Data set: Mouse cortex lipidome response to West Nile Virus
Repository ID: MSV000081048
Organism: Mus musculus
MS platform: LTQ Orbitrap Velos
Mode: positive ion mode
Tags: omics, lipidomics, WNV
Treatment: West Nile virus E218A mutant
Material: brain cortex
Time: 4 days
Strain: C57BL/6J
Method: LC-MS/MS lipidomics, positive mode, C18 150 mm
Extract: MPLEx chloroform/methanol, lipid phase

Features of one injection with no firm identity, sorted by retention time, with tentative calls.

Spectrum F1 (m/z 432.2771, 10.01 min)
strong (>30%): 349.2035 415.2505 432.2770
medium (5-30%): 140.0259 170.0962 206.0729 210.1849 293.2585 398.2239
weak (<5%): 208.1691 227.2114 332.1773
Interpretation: Formula candidates: C25H39ClN3O+ (score 0.14, explains 93%). Precursor loses NH3 to 415.2505. By mass alone: 170.0962 C12H12N+.

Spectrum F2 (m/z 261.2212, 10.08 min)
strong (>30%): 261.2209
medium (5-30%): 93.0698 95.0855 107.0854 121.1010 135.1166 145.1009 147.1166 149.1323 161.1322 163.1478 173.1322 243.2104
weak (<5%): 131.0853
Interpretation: Fragments: 243.2104 C18H27+, 163.1478 C12H19+, 149.1323 C11H17+, 135.1166 C10H15+, 121.1010 C9H13+, 107.0854 C8H11+. Tentatively the lipid FA 18:3 (C18H30O2, [M+H-H2O]+).

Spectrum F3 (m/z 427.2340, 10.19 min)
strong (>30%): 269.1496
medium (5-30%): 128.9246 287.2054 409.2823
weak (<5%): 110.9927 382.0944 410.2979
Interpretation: Formula candidates: C19H41O6P2+ (score 0.12, explains 59%).

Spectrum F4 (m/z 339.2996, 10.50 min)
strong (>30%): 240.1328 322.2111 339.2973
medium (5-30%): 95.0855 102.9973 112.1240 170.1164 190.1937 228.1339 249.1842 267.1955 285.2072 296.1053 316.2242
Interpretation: Ion formula probably C20H39N2O2+. Another ion of the same compound would help confirm this.

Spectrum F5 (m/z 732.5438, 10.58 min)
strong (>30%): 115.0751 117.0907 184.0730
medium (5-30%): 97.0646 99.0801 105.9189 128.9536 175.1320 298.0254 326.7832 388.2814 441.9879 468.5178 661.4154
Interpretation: By mass alone: 117.0907 C6H13O2+, 115.0751 C6H11O2+, 97.0646 C6H9O+.

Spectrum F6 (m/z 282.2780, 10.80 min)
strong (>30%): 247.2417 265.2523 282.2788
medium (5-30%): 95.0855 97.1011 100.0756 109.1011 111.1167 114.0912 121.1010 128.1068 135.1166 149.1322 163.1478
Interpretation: Peaks explained: 265.2523 C18H33O+, 247.2417 C18H31+. Tentatively the lipid FA 18:1 amide (C18H35NO, [M+H]+).

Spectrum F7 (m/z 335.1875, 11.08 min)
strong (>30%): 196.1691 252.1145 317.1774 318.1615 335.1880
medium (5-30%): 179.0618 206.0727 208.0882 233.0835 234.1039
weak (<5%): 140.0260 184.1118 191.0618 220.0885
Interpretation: Main product ions: 318.1615 C19H25ClNO+, 317.1774 C19H26ClN2+, 252.1145 C14H19ClNO+, 196.1691 C12H22NO+. Likely formula C19H27ClN2O ([M+H]+, ion C19H28ClN2O+).

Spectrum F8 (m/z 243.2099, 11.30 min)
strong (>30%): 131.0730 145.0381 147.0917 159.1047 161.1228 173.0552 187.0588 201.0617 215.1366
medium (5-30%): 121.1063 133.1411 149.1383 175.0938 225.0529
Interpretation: Unassigned.

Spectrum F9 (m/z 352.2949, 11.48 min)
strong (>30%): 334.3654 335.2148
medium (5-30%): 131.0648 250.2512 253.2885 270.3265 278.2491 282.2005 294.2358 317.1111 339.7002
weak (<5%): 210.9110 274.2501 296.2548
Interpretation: Ion formula probably C20H38N3O2+. A better scan would help confirm this. Much of the strong signal is not assigned to this ion.

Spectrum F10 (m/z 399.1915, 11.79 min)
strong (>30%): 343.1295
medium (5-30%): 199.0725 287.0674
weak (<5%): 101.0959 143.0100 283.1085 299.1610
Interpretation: Formula candidates: C20H32O6P+ (score 0.56, explains 100%); C25H28NaO3+ (score 0.08, explains 100%). If right, neutral C20H31O6P, [M+H]+. Assuming C20H32O6P+: fragments: 343.1295 C16H24O6P+, 287.0674 C12H16O6P+, 199.0725 C6H16O5P+. Precursor loses C4H8 to 343.1295.

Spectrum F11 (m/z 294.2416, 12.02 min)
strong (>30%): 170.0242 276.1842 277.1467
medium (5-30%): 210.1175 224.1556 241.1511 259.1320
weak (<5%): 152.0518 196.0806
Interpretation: Ion formula probably C18H32NO2+. A better scan would help confirm this. Much of the strong signal is not assigned to this ion.

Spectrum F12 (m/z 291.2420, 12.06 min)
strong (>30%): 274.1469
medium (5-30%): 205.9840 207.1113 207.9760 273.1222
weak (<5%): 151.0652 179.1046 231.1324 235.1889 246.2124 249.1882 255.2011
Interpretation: Composition C18H31N2O+; not identified further. A better scan would help confirm this. Much of the strong signal is not assigned to this ion.

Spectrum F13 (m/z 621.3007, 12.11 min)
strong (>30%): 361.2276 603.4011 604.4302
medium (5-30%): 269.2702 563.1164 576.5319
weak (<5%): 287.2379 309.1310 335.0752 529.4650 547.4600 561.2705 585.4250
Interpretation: Tentatively the lipid LPI 20:4 (C29H49O12P, [M+H]+). A better scan would help confirm this.

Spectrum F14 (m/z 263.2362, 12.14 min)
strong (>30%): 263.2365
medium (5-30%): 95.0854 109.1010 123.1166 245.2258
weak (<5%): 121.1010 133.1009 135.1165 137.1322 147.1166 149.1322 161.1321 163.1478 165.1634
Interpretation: Composition C18H31O+; not identified further. Likely class: Fatty Acyls.

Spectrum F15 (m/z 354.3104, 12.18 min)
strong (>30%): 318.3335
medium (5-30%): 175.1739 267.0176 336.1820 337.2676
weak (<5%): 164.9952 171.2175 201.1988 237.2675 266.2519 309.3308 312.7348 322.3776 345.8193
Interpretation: Reads as siloxane background ion. A better scan would help confirm this.

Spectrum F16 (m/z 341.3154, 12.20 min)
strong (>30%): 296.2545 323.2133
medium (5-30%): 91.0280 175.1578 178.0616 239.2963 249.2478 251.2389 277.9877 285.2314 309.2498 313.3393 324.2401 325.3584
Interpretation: Ion formula probably C20H41N2O2+. A better scan would help confirm this. Much of the strong signal is not assigned to this ion.

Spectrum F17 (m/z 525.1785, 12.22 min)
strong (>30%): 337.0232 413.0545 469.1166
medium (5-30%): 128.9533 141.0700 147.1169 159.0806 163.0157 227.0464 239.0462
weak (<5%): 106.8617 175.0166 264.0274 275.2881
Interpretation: Fragments: 469.1166 C21H27O8P2+, 413.0545 C17H19O8P2+, 337.0232 C11H15O8P2+, 147.1169 C11H15+. Ion formula probably C25H35O8P2+.
Chance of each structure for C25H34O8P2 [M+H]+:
  CC(C)(C)c1ccc(OP2(=O)OCC3(COP(=O)(Oc4ccccc4)OC3)CO2)c(C(C)(C)C)c1 (in silico), p=13%
  not listed, p=87%

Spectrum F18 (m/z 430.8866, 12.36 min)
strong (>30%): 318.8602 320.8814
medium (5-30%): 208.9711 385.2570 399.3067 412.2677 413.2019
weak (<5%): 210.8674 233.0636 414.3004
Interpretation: Reads as inorganic or metal-containing ion. A better scan would help confirm this.

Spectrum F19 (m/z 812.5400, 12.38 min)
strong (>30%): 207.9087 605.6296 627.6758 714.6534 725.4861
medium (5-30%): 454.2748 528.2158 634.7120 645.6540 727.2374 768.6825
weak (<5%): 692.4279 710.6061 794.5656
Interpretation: Ion formula probably C44H79NO10P+. Much of the strong signal is not assigned to this ion.

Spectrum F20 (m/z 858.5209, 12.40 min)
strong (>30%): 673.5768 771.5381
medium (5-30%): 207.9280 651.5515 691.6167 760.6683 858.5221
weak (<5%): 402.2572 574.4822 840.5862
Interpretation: Composition C46H78NNaO10P+; not identified further. A better scan would help confirm this.

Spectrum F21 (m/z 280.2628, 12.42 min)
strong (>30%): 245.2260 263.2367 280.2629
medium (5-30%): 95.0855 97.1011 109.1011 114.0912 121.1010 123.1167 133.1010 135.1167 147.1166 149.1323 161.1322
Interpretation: Fragment formulas: 263.2367 C18H31O+, 245.2260 C18H29+. Likely formula C18H33NO ([M+H]+, ion C18H34NO+). Likely class: Fatty Acyls.

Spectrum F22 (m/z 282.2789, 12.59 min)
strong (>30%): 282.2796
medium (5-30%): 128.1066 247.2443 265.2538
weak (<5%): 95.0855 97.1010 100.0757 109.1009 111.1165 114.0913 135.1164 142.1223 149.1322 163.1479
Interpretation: Assigned ions: 128.1066 C7H14NO+, 114.0913 C6H12NO+, 97.1010 C7H13+. Composition C18H36NO+; not identified further. Likely class: Fatty Acyls.

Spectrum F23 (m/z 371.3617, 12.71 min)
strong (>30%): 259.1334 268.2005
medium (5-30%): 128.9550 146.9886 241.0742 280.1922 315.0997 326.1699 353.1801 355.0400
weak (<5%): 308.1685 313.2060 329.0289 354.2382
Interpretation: Ion formula probably C22H47N2O2+. A better scan would help confirm this. Much of the strong signal is not assigned to this ion.

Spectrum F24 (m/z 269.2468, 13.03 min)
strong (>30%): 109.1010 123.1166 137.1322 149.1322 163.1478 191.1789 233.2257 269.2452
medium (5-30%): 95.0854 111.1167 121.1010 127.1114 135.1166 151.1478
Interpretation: Fragment formulas: 233.2257 C17H29+, 191.1789 C14H23+, 137.1322 C10H17+, 123.1166 C9H15+, 109.1010 C8H13+, 95.0854 C7H11+. Likely formula C17H32O2 ([M+H]+, ion C17H33O2+).

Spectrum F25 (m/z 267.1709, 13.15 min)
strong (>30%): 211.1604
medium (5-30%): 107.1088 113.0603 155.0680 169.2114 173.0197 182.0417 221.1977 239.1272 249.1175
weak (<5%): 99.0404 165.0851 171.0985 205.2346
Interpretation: Ion formula probably C12H28O4P+. Much of the strong signal is not assigned to this ion.

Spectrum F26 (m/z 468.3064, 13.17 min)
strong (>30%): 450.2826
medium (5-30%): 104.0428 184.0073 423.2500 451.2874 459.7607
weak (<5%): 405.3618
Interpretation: Composition C22H47NO7P+; not identified further. A better scan would help confirm this. Much of the strong signal is not assigned to this ion.

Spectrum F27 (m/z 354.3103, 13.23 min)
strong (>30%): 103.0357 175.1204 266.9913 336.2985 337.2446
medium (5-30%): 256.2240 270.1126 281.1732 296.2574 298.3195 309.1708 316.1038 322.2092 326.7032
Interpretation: Ion formula probably C23H41NNa+. Another ion of the same compound would help confirm this. Much of the strong signal is not assigned to this ion.

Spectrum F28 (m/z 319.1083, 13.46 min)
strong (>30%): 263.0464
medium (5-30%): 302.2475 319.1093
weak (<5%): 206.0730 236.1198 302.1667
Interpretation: Ion formula probably C16H16FN2O4+. A better scan would help confirm this.

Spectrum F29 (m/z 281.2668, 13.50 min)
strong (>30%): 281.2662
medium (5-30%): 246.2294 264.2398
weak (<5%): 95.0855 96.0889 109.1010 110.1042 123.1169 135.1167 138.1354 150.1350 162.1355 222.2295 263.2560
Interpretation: Composition C18H34NO+; not identified further. The selected precursor is its M+1 isotope peak.
